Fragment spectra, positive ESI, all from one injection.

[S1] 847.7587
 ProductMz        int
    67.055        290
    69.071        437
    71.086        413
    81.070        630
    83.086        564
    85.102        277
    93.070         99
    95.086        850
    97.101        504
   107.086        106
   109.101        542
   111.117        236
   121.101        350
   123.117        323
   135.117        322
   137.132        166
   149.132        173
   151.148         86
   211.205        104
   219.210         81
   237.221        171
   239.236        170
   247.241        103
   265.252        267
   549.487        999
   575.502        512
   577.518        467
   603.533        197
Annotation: Tentative composition C53H100NO6+. Retention time: 1244 s. Collision energy 30.

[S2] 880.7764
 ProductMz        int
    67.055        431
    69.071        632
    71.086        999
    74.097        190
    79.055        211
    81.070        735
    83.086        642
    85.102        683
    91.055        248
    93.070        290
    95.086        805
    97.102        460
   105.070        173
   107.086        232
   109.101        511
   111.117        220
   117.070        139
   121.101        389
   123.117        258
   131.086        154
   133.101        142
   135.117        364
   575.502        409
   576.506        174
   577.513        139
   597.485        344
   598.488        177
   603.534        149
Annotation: Tentative composition C57H102NO5+. (p = 0.56). Retention time: 1244 s. Collision energy 30.
Assigned peaks: 67.055: C5H7+; 69.071: C5H9+; 71.086: C5H11+; 79.055: C6H7+; 81.070: C6H9+; 83.086: C6H11+; 85.102: C6H13+; 91.055: C7H7+; 93.070: C7H9+; 95.086: C7H11+; 97.102: C7H13+; 105.070: C8H9+; 107.086: C8H11+; 109.101: C8H13+; 111.117: C8H15+; 117.070: C9H9+; 121.101: C9H13+; 131.086: C10H11+; 133.101: C10H13+; 135.117: C10H15+; 603.534: C39H71O4+

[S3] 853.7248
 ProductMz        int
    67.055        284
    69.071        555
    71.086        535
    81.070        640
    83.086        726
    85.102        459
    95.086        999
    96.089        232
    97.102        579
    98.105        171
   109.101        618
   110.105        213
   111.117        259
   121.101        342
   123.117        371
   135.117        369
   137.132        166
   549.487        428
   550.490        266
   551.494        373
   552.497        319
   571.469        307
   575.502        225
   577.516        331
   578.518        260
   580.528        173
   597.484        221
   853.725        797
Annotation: Tentative composition C53H98NaO6+. Retention time: 1245 s. Collision energy 30.
Assigned peaks: 67.055: C5H7+; 69.071: C5H9+; 71.086: C5H11+; 81.070: C6H9+; 83.086: C6H11+; 85.102: C6H13+; 95.086: C7H11+; 97.102: C7H13+; 109.101: C8H13+; 111.117: C8H15+; 121.101: C9H13+; 135.117: C10H15+; 137.132: C10H17+; 571.469: C35H64NaO4+; 577.516: C35H70NaO4+; 853.725: C53H98NaO6+ (precursor)

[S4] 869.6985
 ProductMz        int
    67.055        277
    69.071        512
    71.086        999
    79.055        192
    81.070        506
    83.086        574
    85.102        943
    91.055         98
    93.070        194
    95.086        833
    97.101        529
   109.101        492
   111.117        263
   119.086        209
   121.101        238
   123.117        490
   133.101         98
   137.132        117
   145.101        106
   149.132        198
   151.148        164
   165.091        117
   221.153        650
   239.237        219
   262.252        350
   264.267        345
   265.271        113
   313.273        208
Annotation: Tentative composition C53H98KO6+. Retention time: 1245 s. Collision energy 30.
Assigned peaks: 67.055: C5H7+; 69.071: C5H9+; 71.086: C5H11+; 79.055: C6H7+; 81.070: C6H9+; 83.086: C6H11+; 85.102: C6H13+; 91.055: C7H7+; 93.070: C7H9+; 95.086: C7H11+; 97.101: C7H13+; 109.101: C8H13+; 111.117: C8H15+; 119.086: C9H11+; 121.101: C9H13+; 133.101: C10H13+; 137.132: C10H17+; 145.101: C11H13+; 149.132: C11H17+; 151.148: C11H19+; 165.091: C10H13O2+; 221.153: C14H21O2+; 239.237: C16H31O+; 313.273: C19H37O3+

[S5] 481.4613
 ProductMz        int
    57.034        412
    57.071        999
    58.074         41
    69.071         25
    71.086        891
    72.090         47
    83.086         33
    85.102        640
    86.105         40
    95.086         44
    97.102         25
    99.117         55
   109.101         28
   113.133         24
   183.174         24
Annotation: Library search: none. Formula: undetermined. By mass alone: 99.117 C7H15+, 85.102 C6H13+, 71.086 C5H11+. Retention time: 1246 s. Collision energy 30.

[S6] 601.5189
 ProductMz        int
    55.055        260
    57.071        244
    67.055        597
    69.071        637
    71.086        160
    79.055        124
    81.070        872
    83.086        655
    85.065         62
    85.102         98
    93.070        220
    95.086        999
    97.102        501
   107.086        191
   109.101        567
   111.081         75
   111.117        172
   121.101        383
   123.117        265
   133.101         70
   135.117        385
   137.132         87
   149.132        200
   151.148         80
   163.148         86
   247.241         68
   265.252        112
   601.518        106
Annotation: Ion C39H69O4+, likely [M+H-H2O]+ of C39H70O5; structure open. Likely class: Glycerolipids. (p = 0.90). Retention time: 1247 s. Collision energy 30.
Assigned peaks: 55.055: C4H7+; 57.071: C4H9+; 67.055: C5H7+; 69.071: C5H9+; 71.086: C5H11+; 79.055: C6H7+; 81.070: C6H9+; 83.086: C6H11+; 85.065: C5H9O+; 85.102: C6H13+; 93.070: C7H9+; 95.086: C7H11+; 97.102: C7H13+; 107.086: C8H11+; 109.101: C8H13+; 111.081: C7H11O+; 111.117: C8H15+; 121.101: C9H13+; 133.101: C10H13+; 135.117: C10H15+; 137.132: C10H17+; 149.132: C11H17+; 151.148: C11H19+; 163.148: C12H19+; 601.518: C39H69O4+ (precursor)

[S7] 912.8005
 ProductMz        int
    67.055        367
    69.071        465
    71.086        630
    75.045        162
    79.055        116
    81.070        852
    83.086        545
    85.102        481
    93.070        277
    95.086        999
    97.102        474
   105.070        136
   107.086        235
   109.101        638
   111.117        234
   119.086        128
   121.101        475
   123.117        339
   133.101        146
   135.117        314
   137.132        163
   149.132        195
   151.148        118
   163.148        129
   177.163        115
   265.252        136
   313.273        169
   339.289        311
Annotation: Ion C58H106NO6+, likely [M+NH4]+ of C58H102O6; structure open. Likely class: Glycerolipids. (p = 0.93). Retention time: 1247 s. Collision energy 30.
Assigned peaks: 67.055: C5H7+; 69.071: C5H9+; 71.086: C5H11+; 75.045: C3H7O2+; 79.055: C6H7+; 81.070: C6H9+; 83.086: C6H11+; 85.102: C6H13+; 93.070: C7H9+; 95.086: C7H11+; 97.102: C7H13+; 105.070: C8H9+; 107.086: C8H11+; 109.101: C8H13+; 111.117: C8H15+; 119.086: C9H11+; 121.101: C9H13+; 133.101: C10H13+; 135.117: C10H15+; 137.132: C10H17+; 149.132: C11H17+; 151.148: C11H19+; 163.148: C12H19+; 177.163: C13H21+; 265.252: C18H33O+

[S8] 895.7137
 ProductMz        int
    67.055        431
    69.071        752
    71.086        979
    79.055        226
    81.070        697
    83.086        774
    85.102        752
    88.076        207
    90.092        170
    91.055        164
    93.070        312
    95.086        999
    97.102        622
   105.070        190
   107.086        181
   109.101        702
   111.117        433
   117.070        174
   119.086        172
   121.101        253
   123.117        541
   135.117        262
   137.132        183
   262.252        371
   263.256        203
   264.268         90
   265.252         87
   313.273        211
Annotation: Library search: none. Formula: undetermined. By mass alone: 137.132 C10H17+, 135.117 C10H15+, 121.101 C9H13+, 119.086 C9H11+, 117.070 C9H9+, 111.117 C8H15+, 109.101 C8H13+, 107.086 C8H11+, 105.070 C8H9+, 97.102 C7H13+, 95.086 C7H11+, 93.070 C7H9+, 91.055 C7H7+, 90.092 C4H12NO+, 88.076 C4H10NO+, 85.102 C6H13+, 83.086 C6H11+, 81.070 C6H9+, 79.055 C6H7+, 71.086 C5H11+, 69.071 C5H9+, 67.055 C5H7+. Retention time: 1247 s. Collision energy 30.

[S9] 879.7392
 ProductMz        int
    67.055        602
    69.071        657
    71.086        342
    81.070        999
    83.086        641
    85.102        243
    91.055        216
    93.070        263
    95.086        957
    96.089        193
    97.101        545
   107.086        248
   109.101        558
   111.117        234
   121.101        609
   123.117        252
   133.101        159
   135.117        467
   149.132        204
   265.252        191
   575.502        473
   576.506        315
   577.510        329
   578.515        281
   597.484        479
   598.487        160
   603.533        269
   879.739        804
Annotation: Ion C55H100NaO6+, likely [M+Na]+ of C55H100O6; structure open. Likely class: Glycerolipids. (p = 0.89). Retention time: 1248 s. Collision energy 30.
Assigned peaks: 67.055: C5H7+; 69.071: C5H9+; 71.086: C5H11+; 81.070: C6H9+; 83.086: C6H11+; 85.102: C6H13+; 91.055: C7H7+; 93.070: C7H9+; 95.086: C7H11+; 97.101: C7H13+; 107.086: C8H11+; 109.101: C8H13+; 111.117: C8H15+; 121.101: C9H13+; 133.101: C10H13+; 135.117: C10H15+; 149.132: C11H17+; 265.252: C16H34NaO+; 575.502: C35H68NaO4+; 603.533: C37H72NaO4+; 879.739: C55H100NaO6+ (precursor)

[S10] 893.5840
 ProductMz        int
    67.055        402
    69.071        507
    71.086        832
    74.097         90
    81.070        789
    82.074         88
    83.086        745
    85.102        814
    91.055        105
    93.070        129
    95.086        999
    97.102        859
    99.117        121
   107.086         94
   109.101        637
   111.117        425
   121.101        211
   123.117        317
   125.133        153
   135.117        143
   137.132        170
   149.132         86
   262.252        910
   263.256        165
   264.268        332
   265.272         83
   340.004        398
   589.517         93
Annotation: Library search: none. Formula: undetermined. By mass alone: 149.132 C11H17+, 137.132 C10H17+, 135.117 C10H15+, 125.133 C9H17+, 121.101 C9H13+, 111.117 C8H15+, 109.101 C8H13+, 107.086 C8H11+, 99.117 C7H15+, 97.102 C7H13+, 95.086 C7H11+, 93.070 C7H9+, 91.055 C7H7+, 85.102 C6H13+, 83.086 C6H11+, 81.070 C6H9+, 74.097 C4H12N+, 71.086 C5H11+, 69.071 C5H9+, 67.055 C5H7+. Retention time: 1250 s. Collision energy 30.

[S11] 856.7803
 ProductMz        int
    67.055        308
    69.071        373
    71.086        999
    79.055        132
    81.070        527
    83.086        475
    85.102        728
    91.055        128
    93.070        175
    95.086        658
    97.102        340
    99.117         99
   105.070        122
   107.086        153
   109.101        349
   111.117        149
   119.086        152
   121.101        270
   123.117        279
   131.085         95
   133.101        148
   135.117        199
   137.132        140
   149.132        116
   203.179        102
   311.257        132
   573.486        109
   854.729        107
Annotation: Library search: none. Formula: undetermined. By mass alone: 149.132 C11H17+, 137.132 C10H17+, 135.117 C10H15+, 133.101 C10H13+, 131.085 C10H11+, 121.101 C9H13+, 119.086 C9H11+, 111.117 C8H15+, 109.101 C8H13+, 107.086 C8H11+, 105.070 C8H9+, 99.117 C7H15+, 97.102 C7H13+, 95.086 C7H11+, 93.070 C7H9+, 91.055 C7H7+, 85.102 C6H13+, 83.086 C6H11+, 81.070 C6H9+, 79.055 C6H7+, 71.086 C5H11+, 69.071 C5H9+, 67.055 C5H7+. Retention time: 1250 s. Collision energy 30.

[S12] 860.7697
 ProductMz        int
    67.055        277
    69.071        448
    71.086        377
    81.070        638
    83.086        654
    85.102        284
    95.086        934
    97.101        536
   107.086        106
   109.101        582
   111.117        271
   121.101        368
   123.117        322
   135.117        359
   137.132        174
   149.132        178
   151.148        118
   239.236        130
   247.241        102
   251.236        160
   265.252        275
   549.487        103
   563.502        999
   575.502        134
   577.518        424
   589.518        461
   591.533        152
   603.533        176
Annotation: Composition C54H102NO6+; not identified further. Likely class: Glycerolipids. (p = 1.00). Retention time: 1250 s. Collision energy 30.
Assigned peaks: 67.055: C5H7+; 69.071: C5H9+; 71.086: C5H11+; 81.070: C6H9+; 83.086: C6H11+; 85.102: C6H13+; 95.086: C7H11+; 97.101: C7H13+; 107.086: C8H11+; 109.101: C8H13+; 111.117: C8H15+; 121.101: C9H13+; 135.117: C10H15+; 137.132: C10H17+; 149.132: C11H17+; 151.148: C11H19+

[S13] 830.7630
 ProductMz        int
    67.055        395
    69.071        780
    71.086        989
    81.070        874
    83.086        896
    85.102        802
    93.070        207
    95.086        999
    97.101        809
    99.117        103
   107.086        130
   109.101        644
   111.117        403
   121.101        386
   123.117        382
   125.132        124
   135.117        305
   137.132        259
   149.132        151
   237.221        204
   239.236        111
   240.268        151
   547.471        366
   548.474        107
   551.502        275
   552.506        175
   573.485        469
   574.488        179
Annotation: Tentative composition C53H100NO5+. Retention time: 1250 s. Collision energy 30.
Assigned peaks: 67.055: C5H7+; 69.071: C5H9+; 71.086: C5H11+; 81.070: C6H9+; 83.086: C6H11+; 85.102: C6H13+; 93.070: C7H9+; 95.086: C7H11+; 97.101: C7H13+; 99.117: C7H15+; 107.086: C8H11+; 109.101: C8H13+; 111.117: C8H15+; 121.101: C9H13+; 125.132: C9H17+; 135.117: C10H15+; 137.132: C10H17+; 149.132: C11H17+; 240.268: C16H34N+; 547.471: C35H63O4+

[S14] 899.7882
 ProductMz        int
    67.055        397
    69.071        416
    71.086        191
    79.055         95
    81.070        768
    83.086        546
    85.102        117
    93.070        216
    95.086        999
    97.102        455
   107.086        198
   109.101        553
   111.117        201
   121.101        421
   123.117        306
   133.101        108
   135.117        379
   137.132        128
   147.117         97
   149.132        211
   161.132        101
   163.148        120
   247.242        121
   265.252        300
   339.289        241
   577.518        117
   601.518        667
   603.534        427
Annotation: Tentative composition C57H104NO6+. Retention time: 1251 s. Collision energy 30.

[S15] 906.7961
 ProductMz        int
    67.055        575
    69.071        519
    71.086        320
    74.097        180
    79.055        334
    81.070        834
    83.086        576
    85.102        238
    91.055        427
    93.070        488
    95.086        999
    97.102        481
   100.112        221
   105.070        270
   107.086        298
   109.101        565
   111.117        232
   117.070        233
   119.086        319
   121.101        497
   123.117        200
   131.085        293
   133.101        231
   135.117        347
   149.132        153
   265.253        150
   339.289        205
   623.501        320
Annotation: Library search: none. Formula: undetermined. By mass alone: 149.132 C11H17+, 135.117 C10H15+, 133.101 C10H13+, 131.085 C10H11+, 121.101 C9H13+, 119.086 C9H11+, 117.070 C9H9+, 111.117 C8H15+, 109.101 C8H13+, 107.086 C8H11+, 105.070 C8H9+, 100.112 C6H14N+, 97.102 C7H13+, 95.086 C7H11+, 93.070 C7H9+, 91.055 C7H7+, 85.102 C6H13+, 83.086 C6H11+, 81.070 C6H9+, 79.055 C6H7+, 74.097 C4H12N+, 71.086 C5H11+, 69.071 C5H9+, 67.055 C5H7+. Retention time: 1251 s. Collision energy 30.

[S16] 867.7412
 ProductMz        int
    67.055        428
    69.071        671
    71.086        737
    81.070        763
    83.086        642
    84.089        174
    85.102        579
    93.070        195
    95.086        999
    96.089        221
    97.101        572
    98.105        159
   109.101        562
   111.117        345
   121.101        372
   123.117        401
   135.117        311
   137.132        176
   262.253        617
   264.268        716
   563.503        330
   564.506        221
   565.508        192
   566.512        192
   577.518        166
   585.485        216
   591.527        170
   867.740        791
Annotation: Ion C54H100NaO6+, likely [M+Na]+ of C54H100O6; structure open. Likely class: Glycerolipids. (p = 0.86). Retention time: 1251 s. Collision energy 30.
Assigned peaks: 67.055: C5H7+; 69.071: C5H9+; 71.086: C5H11+; 81.070: C6H9+; 83.086: C6H11+; 85.102: C6H13+; 93.070: C7H9+; 95.086: C7H11+; 97.101: C7H13+; 109.101: C8H13+; 111.117: C8H15+; 121.101: C9H13+; 135.117: C10H15+; 137.132: C10H17+; 585.485: C36H66NaO4+; 867.740: C54H100NaO6+ (precursor)

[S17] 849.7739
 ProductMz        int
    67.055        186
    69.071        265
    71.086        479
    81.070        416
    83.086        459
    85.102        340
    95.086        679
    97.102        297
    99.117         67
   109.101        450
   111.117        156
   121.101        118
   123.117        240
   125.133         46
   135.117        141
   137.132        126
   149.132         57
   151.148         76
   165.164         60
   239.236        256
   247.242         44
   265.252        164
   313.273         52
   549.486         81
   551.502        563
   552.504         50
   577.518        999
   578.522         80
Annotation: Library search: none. Formula: undetermined. By mass alone: 165.164 C12H21+, 151.148 C11H19+, 149.132 C11H17+, 137.132 C10H17+, 135.117 C10H15+, 121.101 C9H13+, 111.117 C8H15+, 109.101 C8H13+, 99.117 C7H15+, 97.102 C7H13+, 95.086 C7H11+, 85.102 C6H13+, 83.086 C6H11+, 81.070 C6H9+, 71.086 C5H11+, 69.071 C5H9+, 67.055 C5H7+. Retention time: 1252 s. Collision energy 30.

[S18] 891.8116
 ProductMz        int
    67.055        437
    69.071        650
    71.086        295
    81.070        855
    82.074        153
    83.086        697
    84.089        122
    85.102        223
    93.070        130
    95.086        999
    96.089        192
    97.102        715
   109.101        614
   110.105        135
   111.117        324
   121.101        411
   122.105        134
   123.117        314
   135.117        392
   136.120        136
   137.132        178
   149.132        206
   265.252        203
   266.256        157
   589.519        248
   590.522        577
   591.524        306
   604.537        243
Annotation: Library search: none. Formula: undetermined. By mass alone: 149.132 C11H17+, 137.132 C10H17+, 135.117 C10H15+, 121.101 C9H13+, 111.117 C8H15+, 109.101 C8H13+, 97.102 C7H13+, 95.086 C7H11+, 93.070 C7H9+, 85.102 C6H13+, 83.086 C6H11+, 81.070 C6H9+, 71.086 C5H11+, 69.071 C5H9+, 67.055 C5H7+. Retention time: 1252 s. Collision energy 30.

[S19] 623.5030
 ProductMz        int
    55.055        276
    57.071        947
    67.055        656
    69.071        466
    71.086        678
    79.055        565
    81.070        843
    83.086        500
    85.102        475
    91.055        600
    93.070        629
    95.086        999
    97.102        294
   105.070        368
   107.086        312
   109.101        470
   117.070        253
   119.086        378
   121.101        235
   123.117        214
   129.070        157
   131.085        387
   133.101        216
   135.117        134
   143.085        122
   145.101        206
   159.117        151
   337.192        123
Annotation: Tentative composition C41H67O4+. Retention time: 1253 s. Collision energy 30.
Assigned peaks: 55.055: C4H7+; 57.071: C4H9+; 67.055: C5H7+; 69.071: C5H9+; 71.086: C5H11+; 79.055: C6H7+; 81.070: C6H9+; 83.086: C6H11+; 85.102: C6H13+; 91.055: C7H7+; 93.070: C7H9+; 95.086: C7H11+; 97.102: C7H13+; 105.070: C8H9+; 107.086: C8H11+; 109.101: C8H13+; 117.070: C9H9+; 119.086: C9H11+; 121.101: C9H13+; 129.070: C10H9+; 131.085: C10H11+; 133.101: C10H13+; 135.117: C10H15+; 143.085: C11H11+; 145.101: C11H13+; 159.117: C12H15+

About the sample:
Organism: Cricetulus griseus
MS platform: Thermo Q Exactive Orbitrap
Extract: acidified chloroform/methanol (1:2)
Material: Golgi membrane from CHO cells
Sample metadata: chromatography: Reversed phase; ACQUITY BEH C8 column (2.1 × 100 mm, 1.7 µm); Golgi membrane sample
Title: Analysis of short chain phosphatidylcholine (PC) on the Golgi membrane
